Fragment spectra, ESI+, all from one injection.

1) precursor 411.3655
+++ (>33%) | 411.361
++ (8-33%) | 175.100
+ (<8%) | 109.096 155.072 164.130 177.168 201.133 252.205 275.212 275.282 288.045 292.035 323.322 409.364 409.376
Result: Best ion formula, uncertain: C29H47O+. A better scan would help confirm this. Eluted at 9.6 min.

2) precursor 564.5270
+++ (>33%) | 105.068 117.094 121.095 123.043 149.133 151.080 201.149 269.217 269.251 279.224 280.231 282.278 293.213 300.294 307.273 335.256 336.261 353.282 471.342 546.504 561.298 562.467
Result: Best ion formula, uncertain: C36H70NO3+. A better scan would help confirm this. Much of the strong signal is not assigned to this ion. Eluted at 9.3 min.

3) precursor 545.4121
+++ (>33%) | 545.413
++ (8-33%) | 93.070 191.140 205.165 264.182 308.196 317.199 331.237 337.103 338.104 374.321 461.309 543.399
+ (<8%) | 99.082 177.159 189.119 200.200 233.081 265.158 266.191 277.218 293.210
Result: Best ion formula, uncertain: C32H58NaO5+. This ion alone may not settle the call. Eluted at 9.0 min.

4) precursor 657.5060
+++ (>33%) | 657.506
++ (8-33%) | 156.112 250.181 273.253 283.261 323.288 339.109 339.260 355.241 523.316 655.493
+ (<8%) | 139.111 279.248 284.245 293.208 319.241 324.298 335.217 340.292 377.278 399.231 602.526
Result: Best ion formula, uncertain: C39H70NaO6+. This ion alone may not settle the call. Eluted at 9.6 min.

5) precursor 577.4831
+++ (>33%) | 189.111 [C9H17O4+] 277.217 [C18H29O2+] 295.219
++ (8-33%) | 97.105 161.144 171.104 173.121 179.140 181.102 [C14H13+] 242.201 265.253 [C18H33O+] 277.112 278.210 278.231 279.235 295.181 296.263 297.250 319.240 574.481 575.411 575.468
Result: The ion is C36H65O5+. A better scan would help confirm this. Eluted at 9.4 min.

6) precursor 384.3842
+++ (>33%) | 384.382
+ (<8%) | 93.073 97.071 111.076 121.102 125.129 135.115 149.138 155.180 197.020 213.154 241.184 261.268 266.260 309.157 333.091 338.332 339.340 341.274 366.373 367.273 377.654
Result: Best ion formula, uncertain: C24H50NO2+. Eluted at 9.0 min.

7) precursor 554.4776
+++ (>33%) | 213.153 240.189 297.273 298.235 [C17H32NO3+] 323.293 [C21H39O2+] 554.478 [precursor]
++ (8-33%) | 96.088 161.088 183.100 [C10H15O3+] 214.104 214.160 [C15H20N+] 241.198 253.181 [C15H25O3+] 270.197 294.159 297.240 [C18H33O3+] 298.291 299.232 316.244 351.203 534.445 552.470
Result: Best ion formula, uncertain: C33H64NO5+. Eluted at 8.9 min.

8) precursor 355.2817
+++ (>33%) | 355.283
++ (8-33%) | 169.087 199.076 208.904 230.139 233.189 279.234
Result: Best ion formula, uncertain: C21H39O4+. A better scan would help confirm this. Eluted at 9.4 min.

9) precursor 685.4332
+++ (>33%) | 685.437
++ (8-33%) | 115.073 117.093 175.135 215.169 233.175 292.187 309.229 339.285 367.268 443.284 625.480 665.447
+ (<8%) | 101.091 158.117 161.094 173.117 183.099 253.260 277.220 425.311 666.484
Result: The ion is C42H63NaO4P+. This ion alone may not settle the call. Eluted at 8.8 min.

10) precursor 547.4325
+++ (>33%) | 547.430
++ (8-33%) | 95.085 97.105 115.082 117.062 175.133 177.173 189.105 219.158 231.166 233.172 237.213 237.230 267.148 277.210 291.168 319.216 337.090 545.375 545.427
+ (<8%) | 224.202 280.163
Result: Best ion formula, uncertain: C32H60NaO5+. This ion alone may not settle the call. Eluted at 9.1 min.

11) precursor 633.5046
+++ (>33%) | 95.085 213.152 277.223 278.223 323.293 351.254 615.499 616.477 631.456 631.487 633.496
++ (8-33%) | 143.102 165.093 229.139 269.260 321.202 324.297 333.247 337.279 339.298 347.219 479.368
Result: Precursor loses NH3 to 616.477, H2O to 615.499. Eluted at 9.2 min.

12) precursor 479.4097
+++ (>33%) | 179.143 [C12H19O+] 197.154 [C12H21O2+] 215.162 [C12H23O3+] 265.252 [C18H33O+] 479.406 [precursor]
++ (8-33%) | 91.055 [C7H7+] 95.089 97.100 [C7H13+] 105.070 [C8H9+] 113.061 [C6H9O2+] 135.080 [C9H11O+] 137.133 [C10H17+] 161.102 161.129 180.141 216.165 266.252 323.282 439.330 461.377 462.381 477.389
Result: Likely formula C30H54O4 ([M+H]+, ion C30H55O4+). A better scan would help confirm this. Eluted at 9.1 min.

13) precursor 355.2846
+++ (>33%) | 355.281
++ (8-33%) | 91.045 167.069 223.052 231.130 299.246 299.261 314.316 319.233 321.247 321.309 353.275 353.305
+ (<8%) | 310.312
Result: Best ion formula, uncertain: C21H39O4+. A better scan would help confirm this. Eluted at 8.8 min.

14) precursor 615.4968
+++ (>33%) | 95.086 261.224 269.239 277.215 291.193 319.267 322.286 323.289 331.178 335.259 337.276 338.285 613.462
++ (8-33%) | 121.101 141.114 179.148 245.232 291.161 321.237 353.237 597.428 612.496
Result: Best ion formula, uncertain: C39H67O5+. Eluted at 8.9 min.

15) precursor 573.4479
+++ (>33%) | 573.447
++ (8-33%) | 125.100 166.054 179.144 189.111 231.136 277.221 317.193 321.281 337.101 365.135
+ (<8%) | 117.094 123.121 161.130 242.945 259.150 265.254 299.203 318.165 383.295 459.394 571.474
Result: Best ion formula, uncertain: C34H62NaO5+. This ion alone may not settle the call. Eluted at 9.4 min.

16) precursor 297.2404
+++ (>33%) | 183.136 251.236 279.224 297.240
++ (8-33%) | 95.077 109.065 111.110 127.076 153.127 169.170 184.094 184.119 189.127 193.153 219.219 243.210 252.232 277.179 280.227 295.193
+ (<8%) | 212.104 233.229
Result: The ion is C18H33O3+. A better scan would help confirm this. Eluted at 9.5 min.

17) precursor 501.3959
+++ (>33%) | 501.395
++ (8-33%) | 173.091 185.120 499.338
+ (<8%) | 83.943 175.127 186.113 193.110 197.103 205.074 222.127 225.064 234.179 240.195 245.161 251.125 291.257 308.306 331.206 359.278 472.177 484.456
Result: Best ion formula, uncertain: C30H54NaO4+. This ion alone may not settle the call. Eluted at 9.1 min.

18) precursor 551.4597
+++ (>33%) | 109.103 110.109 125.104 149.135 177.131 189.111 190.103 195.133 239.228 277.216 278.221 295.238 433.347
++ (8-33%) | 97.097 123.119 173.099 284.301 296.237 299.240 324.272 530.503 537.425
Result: Best ion formula, uncertain: C34H63O5+. A better scan would help confirm this. Much of the strong signal is not assigned to this ion. Eluted at 9.4 min.

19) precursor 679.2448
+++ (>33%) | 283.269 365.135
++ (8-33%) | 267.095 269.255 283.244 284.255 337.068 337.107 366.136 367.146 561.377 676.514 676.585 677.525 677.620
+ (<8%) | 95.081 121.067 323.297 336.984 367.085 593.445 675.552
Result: Best ion formula, uncertain: C35H35N8O5S+. Eluted at 9.4 min.

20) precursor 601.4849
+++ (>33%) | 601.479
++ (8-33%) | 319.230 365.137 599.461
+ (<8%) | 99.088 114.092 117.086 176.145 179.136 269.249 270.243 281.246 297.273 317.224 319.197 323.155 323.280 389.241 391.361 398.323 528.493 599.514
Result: Best ion formula, uncertain: C36H66NaO5+. This ion alone may not settle the call. Eluted at 9.6 min.

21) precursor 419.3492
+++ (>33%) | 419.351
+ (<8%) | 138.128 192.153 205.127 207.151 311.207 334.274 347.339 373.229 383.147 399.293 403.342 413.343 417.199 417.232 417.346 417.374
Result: Best ion formula, uncertain: C27H47O3+. A better scan would help confirm this. Eluted at 8.9 min.

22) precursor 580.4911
+++ (>33%) | 240.196 [C14H26NO2+] 298.239 [C17H32NO3+] 323.296 [C21H39O2+]
++ (8-33%) | 182.183 191.008 207.135 212.183 241.202 249.224 269.251 277.215 [C18H29O2+] 280.238 295.227 [C18H31O3+] 296.225 [C17H30NO3+] 299.239 [C21H31O+] 316.245 324.302 351.257 [C21H35O4+] 561.470 562.445 578.220 578.456
Result: Best ion formula, uncertain: C35H66NO5+. Eluted at 9.0 min.

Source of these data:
Organism or sample type: Homo sapiens
Mass spectrometer: maXis
Preparation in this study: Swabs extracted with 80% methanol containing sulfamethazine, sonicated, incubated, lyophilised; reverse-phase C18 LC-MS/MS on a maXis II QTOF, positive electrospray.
Extract: 80% methanol
Clinical group: deceased
Material: skin swab
Treatment: decomposition of donor body outdoors
Method: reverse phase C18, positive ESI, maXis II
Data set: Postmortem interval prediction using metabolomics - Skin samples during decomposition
